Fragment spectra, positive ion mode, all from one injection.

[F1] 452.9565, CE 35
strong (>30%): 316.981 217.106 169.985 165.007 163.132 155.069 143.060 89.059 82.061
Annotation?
Likely inorganic or metal-containing ion. A better scan would help confirm this. The spectrum may be mixed. Eluted at 9.5 min.

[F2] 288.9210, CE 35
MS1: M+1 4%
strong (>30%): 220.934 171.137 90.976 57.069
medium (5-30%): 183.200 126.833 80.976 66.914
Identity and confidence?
No formula scored well. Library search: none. Eluted at 9.5 min.

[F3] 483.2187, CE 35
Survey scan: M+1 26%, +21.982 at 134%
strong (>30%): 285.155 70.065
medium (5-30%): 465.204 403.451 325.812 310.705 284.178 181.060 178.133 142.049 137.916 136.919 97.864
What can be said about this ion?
No formula scored well. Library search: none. Eluted at 9.5 min.

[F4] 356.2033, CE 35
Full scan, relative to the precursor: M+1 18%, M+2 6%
strong (>30%): 356.203 [precursor] 70.065 [C4H8N+]
medium (5-30%): 339.176 [C14H23N6O4+ loss of NH3] 237.134 [C11H17N4O2+ loss of C3H9N3O2] 183.076 [C8H11N2O3+ loss of C6H15N5O]
weak (<5%): 269.151 225.948 212.139 [C10H18N3O2+ loss of C4H8N4O2] 155.081 [C7H11N2O2+] 123.869 115.086 [C5H11N2O+] 98.059 [C5H8NO+] 90.976 68.952
Which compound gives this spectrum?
Best ion formula, uncertain: C14H26N7O4+. Eluted at 9.5 min.
Candidates for C14H25N7O4 [M+H]+, with the chance of each: 0.08 N=C(N)NCCCC(NC(=O)C1CCCN1C=O)C(=O)NCC(N)=O (in silico); 0.05 N=C(N)NCCCC(NC(=O)C1CCCN1C(=O)CNC=O)C(N)=O (in silico); 0.87 not listed

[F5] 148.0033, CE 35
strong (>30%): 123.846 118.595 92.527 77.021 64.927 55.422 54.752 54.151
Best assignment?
The ion is C2H7NNaO3S+. Another ion of the same compound would help confirm this. Some main peaks are unassigned, so the spectrum may be mixed. Eluted at 9.5 min.

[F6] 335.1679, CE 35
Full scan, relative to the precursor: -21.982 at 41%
strong (>30%): 335.168 [precursor]
medium (5-30%): 207.109 [C9H16N2NaO2+ loss of C5H8N2O2]
weak (<5%): 165.882
Annotation?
Best ion formula, uncertain: C14H24N4NaO4+. A better scan would help confirm this. Eluted at 9.5 min.

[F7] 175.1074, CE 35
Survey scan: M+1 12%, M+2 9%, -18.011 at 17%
strong (>30%): 72.080 [C4H10N+ loss of C3H5NO3]
medium (5-30%): 87.044 [C4H7O2+ loss of C3H8N2O] 55.054 [C4H7+ loss of C3H8N2O3]
weak (<5%): 158.176
Best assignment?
Tentatively val-gly, CC(C)C(N)C(=O)NCC(=O)O or a related isomer (C7H14N2O3, [M+H]+). Likely class: Carboxylic acids and derivatives. Eluted at 9.5 min.
Candidates for C7H14N2O3 [M+H]+, with the chance of each: 0.62 val-gly, CC(C)C(N)C(=O)NCC(=O)O; 0.04 Gly-Val, CC(C)C(NC(=O)CN)C(=O)O; 0.34 not listed

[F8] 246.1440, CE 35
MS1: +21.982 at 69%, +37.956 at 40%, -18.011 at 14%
strong (>30%): 143.117 [C7H15N2O+ loss of C3H5NO3] 72.080 [C4H10N+ loss of C6H10N2O4]
medium (5-30%): 158.827 89.946
What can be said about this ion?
Likely formula C10H19N3O4 ([M+H]+, ion C10H20N3O4+). Eluted at 9.5 min.
Candidates for C10H19N3O4 [M+H]+, with the chance of each: 0.16 Ala-Val-Gly, CC(N)C(=O)NC(C(=O)NCC(=O)O)C(C)C; 0.84 not listed

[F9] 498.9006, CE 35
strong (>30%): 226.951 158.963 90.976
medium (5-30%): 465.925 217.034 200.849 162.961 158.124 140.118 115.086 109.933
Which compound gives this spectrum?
Reads as salt cluster ion (C7H3O10F6Na6+). Eluted at 9.5 min.

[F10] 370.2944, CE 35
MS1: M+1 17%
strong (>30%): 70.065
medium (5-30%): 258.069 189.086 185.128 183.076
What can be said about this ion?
Candidate ion formulas, none certain: C21H40NO4+ 0.27. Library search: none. Eluted at 9.5 min.

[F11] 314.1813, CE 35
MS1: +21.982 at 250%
strong (>30%): 70.065 [C4H8N+]
medium (5-30%): 314.182 [precursor] 300.073 226.117 [C10H16N3O3+ loss of C3H8N2O] 187.805 186.123 [C8H16N3O2+ loss of C5H8N2O2] 159.821 127.085 [C6H11N2O+ loss of C7H13N3O3] 112.075 [C6H10NO+] 109.039 [C5H5N2O+] 108.857 100.056 66.997 64.084
Annotation?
Likely formula C13H23N5O4 ([M+H]+, ion C13H24N5O4+). A better scan would help confirm this. Eluted at 9.6 min.
Candidates for C13H23N5O4 [M+H]+, with the chance of each: 0.07 CC(N)C(=O)NCC(=O)N1CCCC1C(=O)NC(C)C(N)=O (in silico); 0.06 CC(NC(=O)C1CCCN1C(=O)C(C)NC(=O)CN)C(N)=O (in silico); 0.87 not listed

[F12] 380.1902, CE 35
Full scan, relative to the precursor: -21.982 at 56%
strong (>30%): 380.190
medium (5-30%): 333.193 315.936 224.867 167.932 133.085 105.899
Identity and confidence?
Best ion formula, uncertain: C15H27N5NaO5+. Another ion of the same compound would help confirm this. Eluted at 9.6 min.

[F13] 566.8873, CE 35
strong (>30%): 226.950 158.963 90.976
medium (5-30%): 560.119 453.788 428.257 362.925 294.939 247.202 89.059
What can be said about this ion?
Likely inorganic or metal-containing ion. The spectrum may be mixed. Eluted at 9.6 min.

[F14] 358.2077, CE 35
strong (>30%): 339.037 200.761 199.985 188.102 [C7H14N3O3+ loss of C8H14N2O2] 146.123 132.138 [C7H18NO+] 86.060 [C4H8NO+] 86.034
Identity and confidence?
Likely formula C15H27N5O5 ([M+H]+, ion C15H28N5O5+). Likely class: Carboxylic acids and derivatives. A better scan would help confirm this. The spectrum may be mixed. Eluted at 9.6 min.
Candidates for C15H27N5O5 [M+H]+, with the chance of each: 0.12 CC(C)CC(NC(=O)CN)C(=O)N1CC(O)CC1C(=O)NCC(N)=O (in silico); 0.88 not listed

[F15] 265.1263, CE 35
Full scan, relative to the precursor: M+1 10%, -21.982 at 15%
strong (>30%): 265.126 [precursor]
weak (<5%): 246.863 194.089 [C7H13N3NaO2+ loss of C3H5NO] 181.047 158.983 137.067 [C5H10N2NaO+ loss of C5H8N2O2] 97.057
Which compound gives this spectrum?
Best ion formula, uncertain: C10H18N4NaO3+. A better scan would help confirm this. Eluted at 9.6 min.

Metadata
Sample origin: Homo sapiens
MS platform: Obitrap ID-X Tribrid
This injection: method: HILIC, positive ESI, metabolomics; clinical group: deceased body donor; material: tibial bone; decomposition stage: Fresh; time: 2-10 days (fresh, pre-placement)
Study: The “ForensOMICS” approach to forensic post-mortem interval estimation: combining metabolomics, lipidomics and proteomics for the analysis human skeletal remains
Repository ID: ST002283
